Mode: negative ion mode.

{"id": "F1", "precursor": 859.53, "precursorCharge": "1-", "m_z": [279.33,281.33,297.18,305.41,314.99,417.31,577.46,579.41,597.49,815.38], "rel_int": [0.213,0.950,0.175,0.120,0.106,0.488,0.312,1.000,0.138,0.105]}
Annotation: Ion formula probably C45H80O13P-. This spectrum alone may not be enough to confirm it. Retention time: 66.8 min. Energy setting: 35.

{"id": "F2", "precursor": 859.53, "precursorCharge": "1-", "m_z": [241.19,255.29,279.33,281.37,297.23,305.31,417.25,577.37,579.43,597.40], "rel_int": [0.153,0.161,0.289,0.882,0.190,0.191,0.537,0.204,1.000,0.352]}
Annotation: Ion formula probably C45H80O13P-. This spectrum alone may not be enough to confirm it. Retention time: 68.0 min. Energy setting: 35.

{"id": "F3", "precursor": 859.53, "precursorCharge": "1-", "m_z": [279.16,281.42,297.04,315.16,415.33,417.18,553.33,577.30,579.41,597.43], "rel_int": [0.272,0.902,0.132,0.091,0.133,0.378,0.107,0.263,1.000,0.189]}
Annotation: Ion formula probably C45H80O13P-. This spectrum alone may not be enough to confirm it. Retention time: 69.1 min. Energy setting: 35.

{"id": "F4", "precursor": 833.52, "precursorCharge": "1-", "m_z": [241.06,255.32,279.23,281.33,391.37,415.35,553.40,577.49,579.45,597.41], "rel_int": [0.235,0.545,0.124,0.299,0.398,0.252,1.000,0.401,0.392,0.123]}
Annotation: Ion formula probably C43H78O13P-. This spectrum alone may not be enough to confirm it. Retention time: 70.1 min. Energy setting: 35.

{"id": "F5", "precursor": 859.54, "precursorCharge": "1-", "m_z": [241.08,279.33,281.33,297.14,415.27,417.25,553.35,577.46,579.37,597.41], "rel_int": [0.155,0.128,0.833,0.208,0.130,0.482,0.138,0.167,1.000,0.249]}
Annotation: Ion formula probably C45H80O13P-. This spectrum alone may not be enough to confirm it. Retention time: 70.1 min. Energy setting: 35.

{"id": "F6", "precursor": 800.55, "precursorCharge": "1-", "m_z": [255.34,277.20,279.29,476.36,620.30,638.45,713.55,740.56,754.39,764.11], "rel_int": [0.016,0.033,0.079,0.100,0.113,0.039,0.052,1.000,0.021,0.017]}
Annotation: Ion formula probably C43H79NO10P-. This spectrum alone may not be enough to confirm it. Retention time: 70.4 min. Energy setting: 35.

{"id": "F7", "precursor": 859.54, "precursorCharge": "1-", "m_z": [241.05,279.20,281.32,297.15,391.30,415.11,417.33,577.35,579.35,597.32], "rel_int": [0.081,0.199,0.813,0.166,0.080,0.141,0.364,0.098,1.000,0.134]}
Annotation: Ion formula probably C45H80O13P-. This spectrum alone may not be enough to confirm it. Retention time: 70.5 min. Energy setting: 35.

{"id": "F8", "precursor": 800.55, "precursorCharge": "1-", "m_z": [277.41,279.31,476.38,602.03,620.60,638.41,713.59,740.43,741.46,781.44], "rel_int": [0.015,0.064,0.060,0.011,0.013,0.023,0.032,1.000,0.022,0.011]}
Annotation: Ion formula probably C43H79NO10P-. This spectrum alone may not be enough to confirm it. Retention time: 71.3 min. Energy setting: 35.

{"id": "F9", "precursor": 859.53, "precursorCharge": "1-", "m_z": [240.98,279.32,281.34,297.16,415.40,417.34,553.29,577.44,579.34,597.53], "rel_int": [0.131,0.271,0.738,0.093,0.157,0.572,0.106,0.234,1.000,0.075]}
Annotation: Ion formula probably C45H80O13P-. This spectrum alone may not be enough to confirm it. Retention time: 71.5 min. Energy setting: 35.

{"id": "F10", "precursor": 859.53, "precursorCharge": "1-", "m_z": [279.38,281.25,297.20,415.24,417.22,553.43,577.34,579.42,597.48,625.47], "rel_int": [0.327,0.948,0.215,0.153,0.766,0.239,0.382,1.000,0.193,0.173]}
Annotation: Ion formula probably C45H80O13P-. This spectrum alone may not be enough to confirm it. Retention time: 72.1 min. Energy setting: 35.

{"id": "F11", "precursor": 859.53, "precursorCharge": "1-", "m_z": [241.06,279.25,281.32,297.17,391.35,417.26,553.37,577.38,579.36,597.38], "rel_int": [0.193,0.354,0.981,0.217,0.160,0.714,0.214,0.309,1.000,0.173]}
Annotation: Ion formula probably C45H80O13P-. This spectrum alone may not be enough to confirm it. Retention time: 73.4 min. Energy setting: 35.

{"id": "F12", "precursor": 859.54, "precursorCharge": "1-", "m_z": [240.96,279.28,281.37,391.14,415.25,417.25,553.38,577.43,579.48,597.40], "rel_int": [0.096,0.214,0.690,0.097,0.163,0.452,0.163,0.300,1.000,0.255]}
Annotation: Ion formula probably C45H80O13P-. This spectrum alone may not be enough to confirm it. Retention time: 73.9 min. Energy setting: 35.

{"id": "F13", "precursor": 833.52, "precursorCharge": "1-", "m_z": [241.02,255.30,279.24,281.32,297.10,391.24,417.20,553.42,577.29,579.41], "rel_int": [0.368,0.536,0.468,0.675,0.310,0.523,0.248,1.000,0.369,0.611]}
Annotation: Ion formula probably C43H78O13P-. This spectrum alone may not be enough to confirm it. Retention time: 74.0 min. Energy setting: 35.

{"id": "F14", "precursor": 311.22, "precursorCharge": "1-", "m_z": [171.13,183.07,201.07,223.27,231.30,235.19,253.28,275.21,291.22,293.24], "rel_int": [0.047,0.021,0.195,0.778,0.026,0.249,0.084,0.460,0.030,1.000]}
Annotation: Ion formula probably C18H31O4-. This spectrum alone may not be enough to confirm it. Retention time: 74.3 min. Energy setting: 35.

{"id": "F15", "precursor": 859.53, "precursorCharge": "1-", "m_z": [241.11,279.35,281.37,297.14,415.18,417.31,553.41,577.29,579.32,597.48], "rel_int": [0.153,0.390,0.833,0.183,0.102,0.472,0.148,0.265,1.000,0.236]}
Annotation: Ion formula probably C45H80O13P-. This spectrum alone may not be enough to confirm it. Retention time: 74.3 min. Energy setting: 35.

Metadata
Listed for the study as a whole: food metagenome, blank sample
Mass spectrometer: LTQ-FT (Thermo Fisher Scientific)
Sample: organism: food metagenome; food: Bread
Data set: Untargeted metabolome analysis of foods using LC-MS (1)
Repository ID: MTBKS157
